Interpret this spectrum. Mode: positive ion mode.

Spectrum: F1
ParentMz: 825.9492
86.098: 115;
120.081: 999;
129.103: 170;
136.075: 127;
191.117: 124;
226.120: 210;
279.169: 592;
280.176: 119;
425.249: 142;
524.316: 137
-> Fragments with one fitting formula: 129.103 C6H13N2O+, 120.081 C8H10N+. Commonly read as 120.081 (phenylalanine immonium), though other structures fit. Formula: undetermined. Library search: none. Retention 263 s.

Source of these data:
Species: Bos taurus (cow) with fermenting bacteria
MS platform: maXis
Preparation in this study: Ethanol-water extraction (FoodOmics protocol); C18 reverse-phase UHPLC, Bruker maXis Impact HD, ESI positive, MS and MS/MS; sulfadimethoxine internal standard.
Study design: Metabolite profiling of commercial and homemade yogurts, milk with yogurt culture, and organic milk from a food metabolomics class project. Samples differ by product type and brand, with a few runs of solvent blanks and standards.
Sample metadata: material: yogurt; brand: Oikos; extract: ethanol-water (19:1); method: C18 reverse phase, positive ESI, maXis Impact
Title: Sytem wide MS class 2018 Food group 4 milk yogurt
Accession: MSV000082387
